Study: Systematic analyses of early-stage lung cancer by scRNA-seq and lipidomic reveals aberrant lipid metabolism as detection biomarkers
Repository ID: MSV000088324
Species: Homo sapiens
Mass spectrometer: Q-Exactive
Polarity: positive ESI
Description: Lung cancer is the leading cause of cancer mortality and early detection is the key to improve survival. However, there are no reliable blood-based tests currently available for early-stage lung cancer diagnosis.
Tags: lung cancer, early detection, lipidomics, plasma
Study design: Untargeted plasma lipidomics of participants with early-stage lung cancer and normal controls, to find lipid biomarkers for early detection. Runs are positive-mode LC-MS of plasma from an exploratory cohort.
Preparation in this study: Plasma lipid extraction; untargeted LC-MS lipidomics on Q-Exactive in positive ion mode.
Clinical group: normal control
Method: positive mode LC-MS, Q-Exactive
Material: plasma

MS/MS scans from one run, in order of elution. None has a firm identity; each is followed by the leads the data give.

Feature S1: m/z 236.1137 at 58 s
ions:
  159.0655: 999  # C7H11O4+ (loss of C2H7NO2)
  194.1553: 428
  113.0603: 239  # C6H9O2+
  196.1703: 225
  118.1227: 117
  195.1578: 105
  195.0389: 97
  57.0344: 86  # C3H5O+
  86.0973: 78
  59.0499: 76  # C3H7O+
  103.0761: 76  # C5H11O2+
  91.9296: 69
  95.0865: 65  # C7H11+
  227.2433: 57
  116.9690: 52
  80.9565: 48
[M+NH4]+ of C9H14O6, probably triacetin, CC(=O)OCC(COC(C)=O)OC(C)=O.
Candidates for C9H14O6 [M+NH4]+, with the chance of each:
- triacetin, CC(=O)OCC(COC(C)=O)OC(C)=O, p=0.70
- something else, p=0.30

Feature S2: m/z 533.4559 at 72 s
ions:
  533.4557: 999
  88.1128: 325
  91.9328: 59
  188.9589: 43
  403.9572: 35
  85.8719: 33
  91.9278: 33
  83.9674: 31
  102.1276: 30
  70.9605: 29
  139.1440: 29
Composition C32H62NaO4+; not identified further. Another ion of the same compound would help confirm this.

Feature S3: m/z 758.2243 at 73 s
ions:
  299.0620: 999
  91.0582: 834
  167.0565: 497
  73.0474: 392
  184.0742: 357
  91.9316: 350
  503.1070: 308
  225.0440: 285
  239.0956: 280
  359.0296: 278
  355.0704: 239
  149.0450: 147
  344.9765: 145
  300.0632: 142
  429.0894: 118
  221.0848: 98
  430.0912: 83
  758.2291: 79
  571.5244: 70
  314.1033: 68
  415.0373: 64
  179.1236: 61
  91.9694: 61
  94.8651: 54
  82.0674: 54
Likely siloxane background ion.

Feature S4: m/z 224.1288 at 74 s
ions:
  224.1286: 999  # C12H18NO3+ (precursor)
  165.0552: 541  # C9H9O3+ (loss of C3H9N)
  93.0706: 496  # C7H9+
  121.0654: 286  # C8H9O+
  156.0115: 260
  138.9846: 208
  138.0005: 191
  79.0552: 161  # C6H7+
  102.1286: 134
  197.0376: 116
  180.0117: 113
  58.0662: 99  # C3H8N+
  142.0356: 96
  60.0818: 90  # C3H10N+
  119.0196: 87
  122.9899: 79
  149.0237: 76
  91.0547: 75  # C7H7+
  119.0495: 57  # C8H7O+
  183.0921: 54
  179.0268: 52
  88.1127: 45  # C5H14N+
  160.0462: 44
  101.0090: 27
  162.0007: 24
  161.0660: 23
  140.9813: 23
  166.9797: 23
Ion formula probably C12H18NO3+.

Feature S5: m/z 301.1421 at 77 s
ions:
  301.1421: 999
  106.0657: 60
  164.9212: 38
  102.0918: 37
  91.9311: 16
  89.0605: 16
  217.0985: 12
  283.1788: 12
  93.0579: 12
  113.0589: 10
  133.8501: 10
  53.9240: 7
Fragments with one fitting formula: 106.0657 C7H8N+, 89.0605 C4H9O2+.

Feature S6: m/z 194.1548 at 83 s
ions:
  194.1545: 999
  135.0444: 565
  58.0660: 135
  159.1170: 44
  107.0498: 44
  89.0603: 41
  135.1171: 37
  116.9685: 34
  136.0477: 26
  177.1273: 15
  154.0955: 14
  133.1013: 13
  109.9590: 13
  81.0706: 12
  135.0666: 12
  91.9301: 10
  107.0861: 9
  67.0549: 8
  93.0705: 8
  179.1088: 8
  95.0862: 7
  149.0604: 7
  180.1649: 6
C12H20NO+; most likely C12H19NO as [M+H]+. No structure assigned.

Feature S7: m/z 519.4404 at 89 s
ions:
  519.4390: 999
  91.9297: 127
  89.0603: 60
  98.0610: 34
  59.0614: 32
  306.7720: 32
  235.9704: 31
Ion formula probably C31H60NaO4+. Another ion of the same compound would help confirm this.

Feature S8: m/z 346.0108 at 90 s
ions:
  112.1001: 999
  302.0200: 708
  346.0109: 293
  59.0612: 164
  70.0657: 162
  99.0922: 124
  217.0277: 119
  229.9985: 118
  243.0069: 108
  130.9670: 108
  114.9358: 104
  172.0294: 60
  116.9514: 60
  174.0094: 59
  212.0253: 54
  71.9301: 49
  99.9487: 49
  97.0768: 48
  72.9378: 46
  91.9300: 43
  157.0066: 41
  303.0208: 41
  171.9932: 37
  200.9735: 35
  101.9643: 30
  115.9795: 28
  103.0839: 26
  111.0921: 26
Reads as iron adduct ion (FeC10H14N2O8+).

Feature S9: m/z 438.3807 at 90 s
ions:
  102.1284: 999
  89.0604: 260
  239.1492: 216  # C10H23O6+
  133.0862: 56
  103.1316: 37
  91.9329: 30
  390.2896: 29
  230.1465: 27
  59.0612: 26
  107.0905: 25
  66.0068: 24
  130.1022: 22
Ion formula probably C23H52NO6+. Class: Organooxygen compounds.

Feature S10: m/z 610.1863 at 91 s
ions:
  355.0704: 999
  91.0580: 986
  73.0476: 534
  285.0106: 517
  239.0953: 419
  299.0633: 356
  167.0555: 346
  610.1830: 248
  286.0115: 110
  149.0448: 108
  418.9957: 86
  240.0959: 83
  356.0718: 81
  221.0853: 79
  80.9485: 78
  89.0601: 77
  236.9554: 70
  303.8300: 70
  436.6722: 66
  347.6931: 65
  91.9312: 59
Likely siloxane background ion.

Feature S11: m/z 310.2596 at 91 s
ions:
  103.0760: 999  # C5H11O2+
  59.0501: 402  # C3H7O+
  127.0159: 397
  209.1177: 283
  237.1127: 174
  93.0556: 172  # C3H9O3+
  75.0448: 156  # C3H7O2+
  87.0449: 123  # C4H7O2+
  128.0195: 116
  268.9957: 114
  131.1072: 107  # C7H15O2+
  82.9898: 89
  83.0498: 69  # C5H7O+
  57.0343: 66  # C3H5O+
  80.9487: 63
  255.1225: 59
  57.0707: 39
  183.0417: 36
  104.0790: 36
  119.0707: 35
  101.0966: 35
  246.0827: 34
  228.0715: 33
  175.1339: 33
  91.9290: 32
  89.0603: 31
  293.1762: 25
  135.0202: 25
C15H36NO5+; most likely C15H32O5 as [M+NH4]+. No structure assigned. Class: Organooxygen compounds. A better scan would help confirm this.
Candidates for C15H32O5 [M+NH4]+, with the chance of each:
- CCCCOCCOCCOCOCCOCCCC (in silico), p=0.17
- something else, p=0.83

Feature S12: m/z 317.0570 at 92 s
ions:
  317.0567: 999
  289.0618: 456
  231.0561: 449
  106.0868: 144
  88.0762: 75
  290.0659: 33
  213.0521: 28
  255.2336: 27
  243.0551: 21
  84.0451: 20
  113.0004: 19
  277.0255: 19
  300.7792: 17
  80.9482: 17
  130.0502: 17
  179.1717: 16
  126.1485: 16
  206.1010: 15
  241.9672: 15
Mass differences fit CO to 289.0618, C3H2O3 to 231.0561. Fragments with one fitting formula: 106.0868 C4H12NO2+, 88.0762 C4H10NO+.

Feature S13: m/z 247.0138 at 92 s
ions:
  183.0421: 999
  229.0030: 559  # C5H11O6P2+ (loss of H2O)
  165.0315: 394  # C5H10O4P+ (loss of H3O3P)
  117.0105: 305
  82.9900: 254  # H4O3P+
  247.0135: 219  # C5H13O7P2+ (precursor)
  83.0499: 210  # C5H7O+
  147.0209: 98  # C5H8O3P+ (loss of H5O4P)
  135.0209: 74  # C4H8O3P+
  71.0500: 72  # C4H7O+
  184.0457: 48
  230.0067: 27
  84.9605: 26
  55.0552: 21
  124.0872: 19
  101.0605: 18
  67.0551: 17
  166.0354: 14
  198.9926: 13
  118.0137: 10
C5H13O7P2+; most likely C5H12O7P2 as [M+H]+. No structure assigned.

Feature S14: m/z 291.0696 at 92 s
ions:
  291.0693: 999  # C9H16NaO9+ (precursor)
  115.0371: 125  # C3H8NaO3+
  80.9484: 34
  199.0217: 28  # C6H8NaO6+ (loss of C3H8O3)
  127.0156: 15
  91.9304: 13
  163.0001: 11
  165.0320: 10
  157.0470: 9  # C5H10NaO4+
  82.9456: 8
  215.1696: 8
  269.1438: 7
  265.8689: 7
  75.0111: 6
  90.0068: 6
C9H16NaO9+; most likely C9H16O9 as [M+Na]+. No structure assigned.
Candidates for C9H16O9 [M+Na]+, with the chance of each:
- O=C(O)C1OC(OCC(O)CO)C(O)C(O)C1O (in silico), p=0.09
- O=C(O)C1OC(OC(CO)CO)C(O)C(O)C1O (in silico), p=0.06
- something else, p=0.85

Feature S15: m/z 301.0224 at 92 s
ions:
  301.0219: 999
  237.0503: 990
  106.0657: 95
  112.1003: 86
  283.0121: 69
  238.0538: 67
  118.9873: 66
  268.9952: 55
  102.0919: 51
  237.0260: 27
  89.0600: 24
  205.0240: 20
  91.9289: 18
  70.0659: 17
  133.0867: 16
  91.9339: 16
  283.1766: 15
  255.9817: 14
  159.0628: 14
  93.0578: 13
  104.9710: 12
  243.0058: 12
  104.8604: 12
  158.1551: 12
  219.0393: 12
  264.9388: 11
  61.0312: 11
C6H16NaO8P2+; most likely C6H16O8P2 as [M+Na]+. No structure assigned.
